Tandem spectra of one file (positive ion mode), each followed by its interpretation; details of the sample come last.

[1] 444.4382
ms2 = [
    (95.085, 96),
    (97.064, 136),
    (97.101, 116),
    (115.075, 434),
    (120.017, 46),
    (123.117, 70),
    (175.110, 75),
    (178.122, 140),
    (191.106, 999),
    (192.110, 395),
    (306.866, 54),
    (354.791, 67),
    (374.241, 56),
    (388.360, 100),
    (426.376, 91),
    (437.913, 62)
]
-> Tentative composition C27H58NO3+. A better scan would help confirm this. Elutes at 48.9 min.

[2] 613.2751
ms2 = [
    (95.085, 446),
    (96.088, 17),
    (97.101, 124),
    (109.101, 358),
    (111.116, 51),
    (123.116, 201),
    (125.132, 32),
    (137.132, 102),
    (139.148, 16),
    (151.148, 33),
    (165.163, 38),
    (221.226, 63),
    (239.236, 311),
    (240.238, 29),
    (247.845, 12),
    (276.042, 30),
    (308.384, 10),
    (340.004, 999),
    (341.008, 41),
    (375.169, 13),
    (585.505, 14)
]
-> By mass alone: 137.132 C10H17+, 123.116 C9H15+, 111.116 C8H15+, 109.101 C8H13+, 97.101 C7H13+, 95.085 C7H11+. Tentative formulas, best first: C30H46O11P+, score 0.11. Elutes at 49.0 min.

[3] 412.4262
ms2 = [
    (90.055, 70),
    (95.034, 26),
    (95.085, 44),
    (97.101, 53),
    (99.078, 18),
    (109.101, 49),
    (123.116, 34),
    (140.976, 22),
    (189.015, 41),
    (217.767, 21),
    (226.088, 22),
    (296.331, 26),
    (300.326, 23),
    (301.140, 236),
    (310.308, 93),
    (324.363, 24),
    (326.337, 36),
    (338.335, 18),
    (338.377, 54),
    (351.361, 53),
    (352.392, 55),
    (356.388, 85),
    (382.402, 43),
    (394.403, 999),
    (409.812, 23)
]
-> By mass alone: 97.101 C7H13+, 90.055 C3H8NO2+. Elutes at 49.3 min.

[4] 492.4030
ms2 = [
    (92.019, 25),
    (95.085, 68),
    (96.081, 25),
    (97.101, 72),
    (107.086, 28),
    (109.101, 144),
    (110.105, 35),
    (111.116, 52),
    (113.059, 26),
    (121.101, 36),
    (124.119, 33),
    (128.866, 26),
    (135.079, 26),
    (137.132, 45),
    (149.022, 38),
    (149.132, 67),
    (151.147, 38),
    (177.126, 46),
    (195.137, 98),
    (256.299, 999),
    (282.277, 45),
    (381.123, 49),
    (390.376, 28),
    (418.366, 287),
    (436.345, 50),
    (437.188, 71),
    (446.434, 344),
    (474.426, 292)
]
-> By mass alone: 149.132 C11H17+, 111.116 C8H15+, 109.101 C8H13+, 97.101 C7H13+, 95.085 C7H11+. Elutes at 49.3 min.

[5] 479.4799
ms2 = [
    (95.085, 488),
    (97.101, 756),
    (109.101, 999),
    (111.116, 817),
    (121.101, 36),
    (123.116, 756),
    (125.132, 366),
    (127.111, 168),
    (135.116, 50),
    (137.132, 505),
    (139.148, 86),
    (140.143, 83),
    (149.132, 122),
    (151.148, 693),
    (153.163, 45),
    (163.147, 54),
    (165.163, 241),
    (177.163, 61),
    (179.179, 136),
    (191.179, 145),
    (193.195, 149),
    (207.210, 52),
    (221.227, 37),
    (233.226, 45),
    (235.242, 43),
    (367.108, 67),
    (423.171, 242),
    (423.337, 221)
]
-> A weak lead: FA 32:1, C32H62O2, [M+H]+. A better scan would help confirm this. (p = 0.53). Elutes at 49.7 min.
Peak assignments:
235.242: C17H31+
233.226: C17H29+
207.210: C15H27+
193.195: C14H25+
191.179: C14H23+
179.179: C13H23+
177.163: C13H21+
165.163: C12H21+
163.147: C12H19+
153.163: C11H21+
151.148: C11H19+
149.132: C11H17+
139.148: C10H19+
137.132: C10H17+
135.116: C10H15+
127.111: C8H15O+
125.132: C9H17+
123.116: C9H15+
111.116: C8H15+
109.101: C8H13+
97.101: C7H13+
95.085: C7H11+

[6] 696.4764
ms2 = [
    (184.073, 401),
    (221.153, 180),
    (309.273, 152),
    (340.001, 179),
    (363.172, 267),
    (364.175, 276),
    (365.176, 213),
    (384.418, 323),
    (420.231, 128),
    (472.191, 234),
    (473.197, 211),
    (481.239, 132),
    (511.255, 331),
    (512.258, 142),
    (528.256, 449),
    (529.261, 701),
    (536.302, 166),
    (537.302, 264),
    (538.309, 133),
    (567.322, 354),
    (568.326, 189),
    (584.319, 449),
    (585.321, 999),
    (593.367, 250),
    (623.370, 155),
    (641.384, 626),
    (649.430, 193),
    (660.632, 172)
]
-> No confident match or formula. Elutes at 49.7 min.

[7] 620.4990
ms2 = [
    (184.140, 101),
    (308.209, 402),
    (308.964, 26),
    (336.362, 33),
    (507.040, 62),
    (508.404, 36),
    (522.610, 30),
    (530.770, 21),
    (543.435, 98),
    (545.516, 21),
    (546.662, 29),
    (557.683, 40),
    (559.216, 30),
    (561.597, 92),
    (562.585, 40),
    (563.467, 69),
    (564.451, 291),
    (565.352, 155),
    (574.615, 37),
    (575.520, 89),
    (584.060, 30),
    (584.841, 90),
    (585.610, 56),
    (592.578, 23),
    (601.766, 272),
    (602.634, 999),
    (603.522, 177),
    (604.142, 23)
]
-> Ion formula C34H71NO6P+; adduct and structure open. A better scan would help confirm this. Elutes at 49.8 min.

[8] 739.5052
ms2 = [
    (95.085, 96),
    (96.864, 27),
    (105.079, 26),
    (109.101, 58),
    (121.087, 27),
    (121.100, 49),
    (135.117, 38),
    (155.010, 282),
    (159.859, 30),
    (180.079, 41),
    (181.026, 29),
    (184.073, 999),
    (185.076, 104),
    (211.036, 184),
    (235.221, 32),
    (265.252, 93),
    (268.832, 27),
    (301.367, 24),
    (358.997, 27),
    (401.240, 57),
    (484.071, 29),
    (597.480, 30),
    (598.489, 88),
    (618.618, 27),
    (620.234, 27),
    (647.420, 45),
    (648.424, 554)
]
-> By mass alone: 109.101 C8H13+, 95.085 C7H11+. Elutes at 50.0 min.

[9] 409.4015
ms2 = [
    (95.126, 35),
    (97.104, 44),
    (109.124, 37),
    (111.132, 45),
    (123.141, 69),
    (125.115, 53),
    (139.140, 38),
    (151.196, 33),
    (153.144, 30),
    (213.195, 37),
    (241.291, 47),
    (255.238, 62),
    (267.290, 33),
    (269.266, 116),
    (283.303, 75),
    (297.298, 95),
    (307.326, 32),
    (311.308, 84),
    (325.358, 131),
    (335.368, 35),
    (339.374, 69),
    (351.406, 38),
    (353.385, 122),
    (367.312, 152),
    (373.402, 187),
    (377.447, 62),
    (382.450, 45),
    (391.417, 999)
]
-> Ion formula C27H53O2+; adduct and structure open. A better scan would help confirm this. Elutes at 50.2 min.

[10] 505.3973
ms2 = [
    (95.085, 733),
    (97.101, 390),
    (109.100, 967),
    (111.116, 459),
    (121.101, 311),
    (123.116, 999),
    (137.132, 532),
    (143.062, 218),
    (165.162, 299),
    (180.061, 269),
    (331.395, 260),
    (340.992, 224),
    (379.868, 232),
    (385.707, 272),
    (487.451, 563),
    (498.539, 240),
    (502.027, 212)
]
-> Tentative composition C30H53N2O4+. A better scan would help confirm this. (p = 0.85). Elutes at 50.3 min.
Peak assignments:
165.162: C12H21+
137.132: C10H17+
123.116: C9H15+
121.101: C9H13+
111.116: C8H15+
109.100: C8H13+
97.101: C7H13+
95.085: C7H11+

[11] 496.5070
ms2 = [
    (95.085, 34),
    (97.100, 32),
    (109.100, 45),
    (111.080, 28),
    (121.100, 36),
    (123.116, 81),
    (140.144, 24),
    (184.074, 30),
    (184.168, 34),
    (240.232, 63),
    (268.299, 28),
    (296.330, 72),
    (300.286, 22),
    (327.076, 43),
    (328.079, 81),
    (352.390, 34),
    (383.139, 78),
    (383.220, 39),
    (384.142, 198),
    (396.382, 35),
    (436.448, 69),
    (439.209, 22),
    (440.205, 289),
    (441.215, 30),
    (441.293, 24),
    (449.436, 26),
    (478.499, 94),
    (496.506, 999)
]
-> Tentative composition C32H66NO2+. A better scan would help confirm this. Elutes at 50.3 min.

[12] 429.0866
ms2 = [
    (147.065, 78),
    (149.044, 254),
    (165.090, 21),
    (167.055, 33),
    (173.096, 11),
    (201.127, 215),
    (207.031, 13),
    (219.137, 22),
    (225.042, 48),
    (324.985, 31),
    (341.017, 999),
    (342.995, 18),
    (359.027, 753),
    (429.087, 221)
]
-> Reads as siloxane background ion. (p = 0.95). Elutes at 50.3 min.

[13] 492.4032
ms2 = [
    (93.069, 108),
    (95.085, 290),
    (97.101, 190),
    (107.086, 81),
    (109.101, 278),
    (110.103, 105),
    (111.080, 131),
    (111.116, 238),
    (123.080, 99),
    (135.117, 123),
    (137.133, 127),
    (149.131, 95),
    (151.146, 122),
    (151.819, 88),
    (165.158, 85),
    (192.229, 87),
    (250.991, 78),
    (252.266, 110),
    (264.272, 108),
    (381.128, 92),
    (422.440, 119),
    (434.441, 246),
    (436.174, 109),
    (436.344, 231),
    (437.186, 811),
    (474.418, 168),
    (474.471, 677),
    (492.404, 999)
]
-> By mass alone: 149.131 C11H17+, 137.133 C10H17+, 135.117 C10H15+, 123.080 C8H11O+, 111.116 C8H15+, 109.101 C8H13+, 97.101 C7H13+, 95.085 C7H11+, 93.069 C7H9+. Elutes at 50.4 min.

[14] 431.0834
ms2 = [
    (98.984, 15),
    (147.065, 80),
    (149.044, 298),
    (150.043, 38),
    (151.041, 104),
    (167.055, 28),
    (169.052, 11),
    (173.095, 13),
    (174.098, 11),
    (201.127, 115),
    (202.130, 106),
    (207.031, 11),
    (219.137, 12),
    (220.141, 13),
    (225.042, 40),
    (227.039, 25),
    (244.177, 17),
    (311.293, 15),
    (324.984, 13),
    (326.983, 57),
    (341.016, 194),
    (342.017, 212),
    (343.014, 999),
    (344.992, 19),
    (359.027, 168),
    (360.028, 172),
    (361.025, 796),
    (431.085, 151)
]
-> Reads as metal adduct ion. (p = 0.54). Elutes at 51.1 min.

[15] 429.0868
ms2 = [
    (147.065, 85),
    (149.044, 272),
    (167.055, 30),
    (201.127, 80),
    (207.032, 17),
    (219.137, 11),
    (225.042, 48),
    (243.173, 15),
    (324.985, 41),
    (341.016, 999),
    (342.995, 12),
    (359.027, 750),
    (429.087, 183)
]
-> Reads as siloxane background ion. (p = 0.95). Elutes at 51.3 min.

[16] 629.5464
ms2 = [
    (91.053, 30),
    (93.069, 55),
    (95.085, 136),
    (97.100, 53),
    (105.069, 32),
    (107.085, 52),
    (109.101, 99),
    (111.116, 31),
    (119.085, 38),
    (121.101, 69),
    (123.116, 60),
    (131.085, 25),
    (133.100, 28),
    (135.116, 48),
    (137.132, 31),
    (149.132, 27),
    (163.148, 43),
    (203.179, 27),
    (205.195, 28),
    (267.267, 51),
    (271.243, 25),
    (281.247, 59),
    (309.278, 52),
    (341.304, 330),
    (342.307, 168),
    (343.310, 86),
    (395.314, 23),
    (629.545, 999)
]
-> Tentative composition C41H73O4+. (p = 0.61). Elutes at 51.5 min.
Peak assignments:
629.545: precursor
395.314: C24H43O4+
341.304: C21H41O3+
309.278: C20H37O2+
281.247: C18H33O2+
267.267: C18H35O+
205.195: C15H25+
203.179: C15H23+
163.148: C12H19+
149.132: C11H17+
137.132: C10H17+
135.116: C10H15+
133.100: C10H13+
131.085: C10H11+
123.116: C9H15+
121.101: C9H13+
119.085: C9H11+
111.116: C8H15+
109.101: C8H13+
107.085: C8H11+
105.069: C8H9+
97.100: C7H13+
95.085: C7H11+
93.069: C7H9+
91.053: C7H7+

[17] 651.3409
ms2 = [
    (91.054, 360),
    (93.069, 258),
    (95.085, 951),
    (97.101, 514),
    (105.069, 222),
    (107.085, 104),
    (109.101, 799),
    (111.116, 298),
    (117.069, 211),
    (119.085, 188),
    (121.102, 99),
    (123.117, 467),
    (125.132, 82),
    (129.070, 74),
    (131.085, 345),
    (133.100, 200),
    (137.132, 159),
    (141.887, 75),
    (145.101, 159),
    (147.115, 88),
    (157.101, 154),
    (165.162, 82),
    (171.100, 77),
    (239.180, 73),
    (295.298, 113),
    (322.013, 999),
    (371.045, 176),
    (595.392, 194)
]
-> By mass alone: 157.101 C12H13+, 145.101 C11H13+, 137.132 C10H17+, 133.100 C10H13+, 131.085 C10H11+, 125.132 C9H17+, 123.117 C9H15+, 119.085 C9H11+, 117.069 C9H9+, 111.116 C8H15+, 109.101 C8H13+, 107.085 C8H11+, 105.069 C8H9+, 97.101 C7H13+, 95.085 C7H11+, 93.069 C7H9+, 91.054 C7H7+. Possible markers: 91.054 (benzyl or tropylium). Elutes at 51.6 min.

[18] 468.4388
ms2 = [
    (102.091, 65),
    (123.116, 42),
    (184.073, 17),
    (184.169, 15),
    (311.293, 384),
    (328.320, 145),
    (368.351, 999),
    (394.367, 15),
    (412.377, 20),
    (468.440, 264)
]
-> [M+H]+ of C29H57NO3; a weak lead is CCCCCCCCCCCCCCCCCC(=O)OCCN1C(C)(C)CC(O)CC1(C)C or something close to it. Class: Fatty Acyls. (p = 0.52). Elutes at 51.8 min.
Peak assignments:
468.440: precursor
368.351: C23H46NO2+
328.320: C20H42NO2+
311.293: C20H39O2+
123.116: C9H15+
102.091: C5H12NO+
Ranked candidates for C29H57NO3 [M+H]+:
CCCCCCCCCCCCCCCCCC(=O)OCCN1C(C)(C)CC(O)CC1(C)C, p=40%
other, p=60%

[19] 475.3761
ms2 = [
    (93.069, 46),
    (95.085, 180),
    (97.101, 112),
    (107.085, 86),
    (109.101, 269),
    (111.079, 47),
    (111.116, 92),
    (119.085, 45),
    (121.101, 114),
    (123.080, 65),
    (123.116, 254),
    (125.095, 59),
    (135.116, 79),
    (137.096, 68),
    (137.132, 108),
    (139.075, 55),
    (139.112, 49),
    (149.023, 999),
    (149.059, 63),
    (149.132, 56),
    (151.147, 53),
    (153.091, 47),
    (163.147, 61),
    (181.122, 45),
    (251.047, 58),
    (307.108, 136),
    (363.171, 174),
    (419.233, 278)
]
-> C30H51O4+; most likely C30H50O4 as [M+H]+. No structure assigned. (p = 0.88). Elutes at 51.9 min.
Peak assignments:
181.122: C11H17O2+
163.147: C12H19+
153.091: C9H13O2+
151.147: C11H19+
149.132: C11H17+
149.059: C9H9O2+
149.023: C8H5O3+
139.112: C9H15O+
139.075: C8H11O2+
137.132: C10H17+
137.096: C9H13O+
135.116: C10H15+
125.095: C8H13O+
123.116: C9H15+
123.080: C8H11O+
121.101: C9H13+
119.085: C9H11+
111.116: C8H15+
111.079: C7H11O+
109.101: C8H13+
107.085: C8H11+
97.101: C7H13+
95.085: C7H11+
93.069: C7H9+
Ranked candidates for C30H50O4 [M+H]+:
Diundecyl phthalate, CCCCCCCCCCCOC(=O)c1ccccc1C(=O)OCCCCCCCCCCC, p=8%
2-docosoxycarbonylbenzoic acid, CCCCCCCCCCCCCCCCCCCCCCOC(=O)c1ccccc1C(=O)O, p=6%
other, p=86%

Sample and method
Sample origin: Homo sapiens
MS platform: LTQ Orbitrap Velos
Preparation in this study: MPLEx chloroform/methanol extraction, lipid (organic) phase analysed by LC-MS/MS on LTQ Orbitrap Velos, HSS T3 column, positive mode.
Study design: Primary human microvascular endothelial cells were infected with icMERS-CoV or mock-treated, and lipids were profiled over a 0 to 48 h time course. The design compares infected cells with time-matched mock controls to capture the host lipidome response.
This injection: time: 48 h; extract: MPLEx chloroform phase (lipids); method: lipidomics, positive mode, HSS T3 column, LTQ Orbitrap Velos; material: primary human microvascular endothelial cells; treatment: mock infection
Dataset: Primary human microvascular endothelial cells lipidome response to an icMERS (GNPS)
